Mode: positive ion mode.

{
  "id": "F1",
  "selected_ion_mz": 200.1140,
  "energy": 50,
  "ions": [[70.065,61,"C4H8N+"],[73.084,19],[84.081,25,"C5H10N+"],[98.060,40,"C5H8NO+"],[99.019,34,"C3H3N2O2+"],[99.055,49,"C4H7N2O+"],[141.066,100,"C6H9N2O2+ loss of CH5N3"],[183.087,41,"C7H11N4O2+ loss of NH3"],[183.112,27,"C7H13N5O+•"],[200.116,34]]
}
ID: Ion C7H14N5O2+, likely [M+H]+ of C7H13N5O2; structure open. (p = 0.88). Observed at 6.9 min.
Candidates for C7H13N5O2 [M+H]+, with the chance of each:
2-[3-(2,5-dioxoimidazolidin-4-yl)propyl]guanidine, NC(N)=NCCCC1NC(=O)NC1=O, p=19%
2-[(1S)-1-(2,5-dioxoimidazolidin-4-yl)propyl]guanidine, CCC(N=C(N)N)C1NC(=O)NC1=O, p=7%
something else, p=74%

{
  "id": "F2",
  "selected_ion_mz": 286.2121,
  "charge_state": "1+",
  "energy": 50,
  "ions": [[58.065,20,"C3H8N+"],[69.070,15,"C5H9+"],[70.065,23,"C4H8N+"],[84.081,100,"C5H10N+"],[86.096,69,"C5H12N+"],[110.096,20,"C7H12N+"],[112.112,23,"C7H14N+"],[130.086,33,"C6H12NO2+"],[156.101,13,"C8H14NO2+"],[173.128,65,"C8H17N2O2+"]]
}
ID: Tentative composition C14H28N3O3+. (p = 0.82). Observed at 6.9 min.

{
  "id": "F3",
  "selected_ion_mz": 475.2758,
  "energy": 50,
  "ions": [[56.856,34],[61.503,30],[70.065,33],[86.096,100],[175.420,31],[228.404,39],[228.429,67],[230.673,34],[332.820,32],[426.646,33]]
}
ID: Tentative composition C21H39N4O8+. A better scan would help confirm this. Much of the strong signal is not assigned to this ion. Observed at 6.9 min.

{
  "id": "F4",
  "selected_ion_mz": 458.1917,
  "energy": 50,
  "ions": [[70.065,2],[84.044,4],[91.054,14,"C7H7+"],[103.054,5,"C8H7+"],[119.049,10,"C8H7O+"],[120.081,96,"C8H10N+"],[136.076,100,"C8H10NO+"],[148.061,4,"C5H10NO4+"],[283.143,8,"C17H19N2O2+"],[311.126,4]]
}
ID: [M+H]+ of C23H27N3O7; probably Phe-Tyr-Glu, NC(Cc1ccccc1)C(=O)NC(Cc1ccc(O)cc1)C(=O)NC(CCC(=O)O)C(=O)O or a near isomer. (p = 0.72). Observed at 6.9 min.
Candidates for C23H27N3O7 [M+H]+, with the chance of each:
Phe-Tyr-Glu, NC(Cc1ccccc1)C(=O)NC(Cc1ccc(O)cc1)C(=O)NC(CCC(=O)O)C(=O)O, p=72%
something else, p=28%

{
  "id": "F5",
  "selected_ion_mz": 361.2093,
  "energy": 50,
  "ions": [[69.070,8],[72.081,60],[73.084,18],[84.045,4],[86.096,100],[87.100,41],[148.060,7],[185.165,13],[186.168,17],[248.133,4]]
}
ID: Low-mass fragments fit 148.060 C5H10NO4+, 86.096 C5H12N+, 72.081 C4H10N+, 69.070 C5H9+. Possible markers: 86.096 (leucine or isoleucine immonium). No formula scored well. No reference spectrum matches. The spectrum may be mixed. Observed at 6.9 min.

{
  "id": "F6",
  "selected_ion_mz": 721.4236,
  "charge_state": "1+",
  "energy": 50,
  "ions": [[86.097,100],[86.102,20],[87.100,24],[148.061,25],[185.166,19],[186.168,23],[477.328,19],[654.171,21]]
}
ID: Tentative composition C32H59N6O12+. What was isolated is the M+2 isotope of that ion. (p = 0.61). Observed at 6.9 min.

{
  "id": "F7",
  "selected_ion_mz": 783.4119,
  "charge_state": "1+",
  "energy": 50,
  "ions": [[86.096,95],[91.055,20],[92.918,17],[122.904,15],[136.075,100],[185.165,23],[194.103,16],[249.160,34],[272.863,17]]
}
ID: Low-mass fragments fit 136.075 C8H10NO+, 91.055 C7H7+, 86.096 C5H12N+. Possible markers: 136.075 (tyrosine immonium), 91.055 (benzyl or tropylium), 86.096 (leucine or isoleucine immonium). No formula scored well. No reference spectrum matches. Observed at 6.9 min.

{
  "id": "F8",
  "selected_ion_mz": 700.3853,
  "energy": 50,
  "ions": [[86.097,49,"C5H12N+"],[127.088,22],[148.060,21,"C5H10NO4+"],[176.126,20],[183.149,100,"C10H19N2O+"],[187.108,35,"C8H15N2O3+"],[211.144,30,"C11H19N2O2+"],[261.143,22],[358.198,20,"C17H24N7O2+"],[590.092,19]]
}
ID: Tentative composition C31H54N7O11+. (p = 0.80). Observed at 6.9 min.

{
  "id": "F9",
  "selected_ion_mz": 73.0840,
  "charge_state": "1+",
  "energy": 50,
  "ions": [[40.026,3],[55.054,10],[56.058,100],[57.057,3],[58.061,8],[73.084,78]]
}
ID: Ion formula C4H10N+; adduct and structure open. What was isolated is the M+1 isotope of that ion. Observed at 6.9 min.

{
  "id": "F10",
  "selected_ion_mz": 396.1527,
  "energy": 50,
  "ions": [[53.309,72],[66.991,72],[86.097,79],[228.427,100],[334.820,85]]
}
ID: Ion formula C16H27KN3O6+; adduct and structure open. Another ion of the same compound would help confirm this. Much of the strong signal is not assigned to this ion. Observed at 6.9 min.

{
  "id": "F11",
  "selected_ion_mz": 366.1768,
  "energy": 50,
  "ions": [[72.081,5,"C4H10N+"],[84.044,11,"C4H6NO+"],[110.071,100,"C5H8N3+"],[148.087,5,"C8H10N3+"],[176.082,36,"C9H10N3O+"],[178.135,5],[204.078,5],[221.103,50,"C10H13N4O2+"],[223.155,5,"C11H19N4O+"],[249.098,21,"C11H13N4O3+"]]
}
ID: Tentatively CC(C)C(NC(=O)C(Cc1cnc[nH]1)NC(=O)C(N)CCC(=O)O)C(=O)O or a related isomer (C16H25N5O6, [M+H-H2O]+). (p = 0.50). Observed at 7.0 min.
Candidates, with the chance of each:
CC(C)C(NC(=O)C(Cc1cnc[nH]1)NC(=O)C1CCC(=O)N1)C(=O)O as [M+H]+ (in silico), p=13%
CC(C)C(NC(=O)C(Cc1cnc[nH]1)NC(=O)C(N)CCC(=O)O)C(=O)O as [M+H-H2O]+, p=12%
something else, p=75%

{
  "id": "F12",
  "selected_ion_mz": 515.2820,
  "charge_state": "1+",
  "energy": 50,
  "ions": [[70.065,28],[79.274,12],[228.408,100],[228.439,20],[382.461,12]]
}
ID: Ion formula C22H39N6O8+; adduct and structure open. Another ion of the same compound would help confirm this. Much of the strong signal is not assigned to this ion. Observed at 7.0 min.

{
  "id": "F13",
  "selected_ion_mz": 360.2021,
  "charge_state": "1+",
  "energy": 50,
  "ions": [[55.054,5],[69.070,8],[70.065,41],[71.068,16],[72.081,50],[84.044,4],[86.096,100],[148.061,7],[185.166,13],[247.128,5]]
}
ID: Low-mass fragments fit 148.061 C5H10NO4+, 86.096 C5H12N+, 72.081 C4H10N+, 70.065 C4H8N+, 69.070 C5H9+. Possible markers: 86.096 (leucine or isoleucine immonium), 70.065 (proline immonium). Tentative formulas, best first: C17H30NO7+ (score 0.36, explains 63%). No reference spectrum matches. The spectrum may be mixed. Observed at 7.0 min.

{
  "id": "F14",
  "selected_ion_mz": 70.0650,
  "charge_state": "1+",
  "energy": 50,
  "ions": [[41.038,1,"C3H5+ loss of CH3N"],[43.054,1,"C3H7+ loss of HCN"],[68.049,1],[70.065,100,"precursor"]]
}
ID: Ion formula C4H8N+; adduct and structure open. (p = 0.99). Observed at 7.0 min.

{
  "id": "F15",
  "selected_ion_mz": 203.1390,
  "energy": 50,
  "ions": [[56.257,15],[84.081,38,"C5H10N+"],[86.096,100,"C5H12N+"],[87.676,14],[104.223,13],[140.110,13]]
}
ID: Ion formula C9H19N2O3+; adduct and structure open. (p = 0.93). Observed at 7.0 min.

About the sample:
Sample origin: Escherichia coli
Mass spectrometer: Thermo Orbitrap Exploris 240
Sample metadata: strain: clinical isolate; material: culture supernatant; dose: 4x MIC; time: 4 h
Dataset: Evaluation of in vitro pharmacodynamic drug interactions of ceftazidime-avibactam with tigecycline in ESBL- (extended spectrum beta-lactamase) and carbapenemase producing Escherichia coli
